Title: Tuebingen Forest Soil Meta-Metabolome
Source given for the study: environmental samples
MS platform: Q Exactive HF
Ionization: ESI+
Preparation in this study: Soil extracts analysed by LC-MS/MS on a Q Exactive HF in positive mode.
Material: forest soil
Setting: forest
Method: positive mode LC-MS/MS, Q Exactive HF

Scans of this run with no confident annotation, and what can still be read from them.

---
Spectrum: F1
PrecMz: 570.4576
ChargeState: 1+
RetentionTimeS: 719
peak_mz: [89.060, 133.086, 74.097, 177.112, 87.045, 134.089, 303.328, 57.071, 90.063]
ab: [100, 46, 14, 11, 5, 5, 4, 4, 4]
assignment: ["C4H9O2+", null, null, "C8H17O4+", "C4H7O2+", null, null, "C4H9+", null]
Result: Ion C29H64NO9+, likely [M+NH4]+ of C29H60O9; structure open. Class: Organooxygen compounds.
Ranked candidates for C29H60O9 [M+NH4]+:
  CCCCCCCCCCCCCOCCOCCOCCOCCOCCOCCOCCOCCO, p=19%
  something else, p=81%

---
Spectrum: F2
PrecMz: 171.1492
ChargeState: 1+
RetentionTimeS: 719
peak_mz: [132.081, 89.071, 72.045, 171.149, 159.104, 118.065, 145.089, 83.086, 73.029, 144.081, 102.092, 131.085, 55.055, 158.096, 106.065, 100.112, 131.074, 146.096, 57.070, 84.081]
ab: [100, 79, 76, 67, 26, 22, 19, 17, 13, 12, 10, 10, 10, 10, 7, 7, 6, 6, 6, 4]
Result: Ion C9H19N2O+, likely [M+H]+ of C9H18N2O; structure open.

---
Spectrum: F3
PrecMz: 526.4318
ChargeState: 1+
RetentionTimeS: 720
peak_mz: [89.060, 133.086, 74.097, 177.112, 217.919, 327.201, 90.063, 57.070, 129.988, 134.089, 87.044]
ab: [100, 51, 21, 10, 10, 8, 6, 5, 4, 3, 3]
assignment: [null, null, null, null, null, null, null, "C4H9+", null, null, null]
Result: Tentative composition C27H60NO8+. Class: Organooxygen compounds.

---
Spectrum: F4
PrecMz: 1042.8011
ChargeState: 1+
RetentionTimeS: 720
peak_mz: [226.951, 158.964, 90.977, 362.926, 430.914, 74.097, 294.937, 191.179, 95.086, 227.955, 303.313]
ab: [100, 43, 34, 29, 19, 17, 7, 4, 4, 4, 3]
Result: Probably not a sample metabolite as such: salt cluster ion, C15H11O26F6Na14+.

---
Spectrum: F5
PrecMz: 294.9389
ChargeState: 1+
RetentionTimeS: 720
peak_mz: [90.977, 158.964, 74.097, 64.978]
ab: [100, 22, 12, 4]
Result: Likely inorganic or metal-containing ion.

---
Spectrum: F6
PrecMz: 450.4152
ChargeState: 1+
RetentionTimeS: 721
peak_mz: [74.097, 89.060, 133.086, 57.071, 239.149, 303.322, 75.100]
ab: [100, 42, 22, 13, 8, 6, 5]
assignment: [null, null, null, "C4H9+", null, null, null]
Result: Tentative composition C25H56NO5+.

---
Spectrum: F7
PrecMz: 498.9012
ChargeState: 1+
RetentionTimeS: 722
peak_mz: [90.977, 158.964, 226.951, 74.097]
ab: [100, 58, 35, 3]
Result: Probably not a sample metabolite as such: salt cluster ion, C7H3O10F6Na6+.

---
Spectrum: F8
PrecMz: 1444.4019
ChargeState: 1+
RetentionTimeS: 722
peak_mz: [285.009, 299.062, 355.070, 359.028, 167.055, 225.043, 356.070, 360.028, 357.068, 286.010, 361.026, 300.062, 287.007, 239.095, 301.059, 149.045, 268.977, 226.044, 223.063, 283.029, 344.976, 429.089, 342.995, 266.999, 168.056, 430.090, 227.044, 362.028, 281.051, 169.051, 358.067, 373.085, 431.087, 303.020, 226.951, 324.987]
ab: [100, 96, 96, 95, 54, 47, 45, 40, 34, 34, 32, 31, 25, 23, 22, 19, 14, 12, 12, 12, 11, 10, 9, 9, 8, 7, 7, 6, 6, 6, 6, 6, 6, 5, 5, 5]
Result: Likely siloxane background ion.

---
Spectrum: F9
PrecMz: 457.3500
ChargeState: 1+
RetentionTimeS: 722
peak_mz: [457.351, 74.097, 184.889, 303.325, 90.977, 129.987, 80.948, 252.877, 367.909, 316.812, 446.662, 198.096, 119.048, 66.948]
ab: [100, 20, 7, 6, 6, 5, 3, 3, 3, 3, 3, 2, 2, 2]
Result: Tentative composition C24H50NaO6+. Another ion of the same compound would help confirm this.

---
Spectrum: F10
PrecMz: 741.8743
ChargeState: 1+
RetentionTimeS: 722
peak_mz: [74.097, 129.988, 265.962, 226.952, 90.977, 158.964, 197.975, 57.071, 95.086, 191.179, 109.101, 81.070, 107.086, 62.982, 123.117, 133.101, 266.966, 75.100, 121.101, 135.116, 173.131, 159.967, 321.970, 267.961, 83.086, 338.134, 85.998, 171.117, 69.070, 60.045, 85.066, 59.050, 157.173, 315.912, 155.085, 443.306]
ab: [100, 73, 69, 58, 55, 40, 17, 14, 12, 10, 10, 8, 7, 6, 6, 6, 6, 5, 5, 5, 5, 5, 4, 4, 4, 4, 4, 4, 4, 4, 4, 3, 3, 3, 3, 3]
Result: Fragments with one fitting formula: 123.117 C9H15+, 109.101 C8H13+, 107.086 C8H11+, 95.086 C7H11+, 81.070 C6H9+.

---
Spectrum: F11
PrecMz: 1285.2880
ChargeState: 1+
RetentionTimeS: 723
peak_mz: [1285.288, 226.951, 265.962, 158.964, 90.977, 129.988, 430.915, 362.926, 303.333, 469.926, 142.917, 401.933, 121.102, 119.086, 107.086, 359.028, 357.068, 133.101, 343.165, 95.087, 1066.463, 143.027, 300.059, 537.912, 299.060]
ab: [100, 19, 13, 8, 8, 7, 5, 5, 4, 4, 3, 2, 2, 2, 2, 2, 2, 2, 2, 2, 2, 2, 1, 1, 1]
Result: Fragments with one fitting formula: 119.086 C9H11+, 107.086 C8H11+.

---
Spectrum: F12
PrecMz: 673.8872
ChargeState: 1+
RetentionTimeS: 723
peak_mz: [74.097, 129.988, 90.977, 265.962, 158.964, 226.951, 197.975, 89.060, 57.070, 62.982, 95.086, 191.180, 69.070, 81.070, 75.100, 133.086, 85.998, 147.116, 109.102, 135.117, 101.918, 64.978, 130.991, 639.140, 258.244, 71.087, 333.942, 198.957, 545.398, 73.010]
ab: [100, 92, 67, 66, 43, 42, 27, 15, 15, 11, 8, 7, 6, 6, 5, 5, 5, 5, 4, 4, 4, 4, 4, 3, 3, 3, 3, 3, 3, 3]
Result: Likely inorganic or metal-containing ion. This scan alone may not settle the call.

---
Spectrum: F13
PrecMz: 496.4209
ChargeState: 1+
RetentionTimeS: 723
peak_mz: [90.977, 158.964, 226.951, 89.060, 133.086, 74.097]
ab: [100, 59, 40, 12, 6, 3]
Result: Tentative composition C26H58NO7+. Some main peaks are unassigned, so the spectrum may be mixed.

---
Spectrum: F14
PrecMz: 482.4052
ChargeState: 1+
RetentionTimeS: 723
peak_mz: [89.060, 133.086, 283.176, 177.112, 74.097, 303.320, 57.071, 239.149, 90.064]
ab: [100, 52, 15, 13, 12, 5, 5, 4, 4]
assignment: [null, null, "C12H27O7+", null, null, null, "C4H9+", "C10H23O6+", null]
Result: Ion C25H56NO7+, likely [M+NH4]+ of C25H52O7; structure open. Class: Organooxygen compounds.
Ranked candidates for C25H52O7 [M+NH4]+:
  CCCCCCCCCCCCCOCCOCCOCCOCCOCCOCCO, p=15%
  CCCCCCCCCCCC(C)OCCOCCOCCOCCOCCOCCO (in silico), p=8%
  something else, p=77%

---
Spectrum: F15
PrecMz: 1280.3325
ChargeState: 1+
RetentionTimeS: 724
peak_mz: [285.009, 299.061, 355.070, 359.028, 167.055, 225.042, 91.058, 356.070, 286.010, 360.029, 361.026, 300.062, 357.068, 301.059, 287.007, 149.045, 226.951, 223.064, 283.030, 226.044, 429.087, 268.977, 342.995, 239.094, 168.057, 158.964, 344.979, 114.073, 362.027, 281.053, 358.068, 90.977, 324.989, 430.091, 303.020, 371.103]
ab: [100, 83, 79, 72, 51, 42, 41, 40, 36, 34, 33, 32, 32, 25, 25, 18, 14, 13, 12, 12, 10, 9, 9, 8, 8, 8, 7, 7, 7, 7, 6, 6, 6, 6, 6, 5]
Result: Likely siloxane background ion.

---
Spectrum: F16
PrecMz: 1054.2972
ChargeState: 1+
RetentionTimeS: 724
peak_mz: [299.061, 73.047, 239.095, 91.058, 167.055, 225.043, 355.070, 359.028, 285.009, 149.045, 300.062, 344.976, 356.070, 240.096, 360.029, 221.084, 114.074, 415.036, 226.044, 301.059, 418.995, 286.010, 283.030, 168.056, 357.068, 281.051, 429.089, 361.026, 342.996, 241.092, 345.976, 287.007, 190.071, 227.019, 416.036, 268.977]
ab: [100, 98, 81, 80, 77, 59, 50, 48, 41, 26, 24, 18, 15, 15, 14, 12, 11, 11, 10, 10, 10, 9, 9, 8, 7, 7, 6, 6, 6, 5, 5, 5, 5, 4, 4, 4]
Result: Likely siloxane background ion.
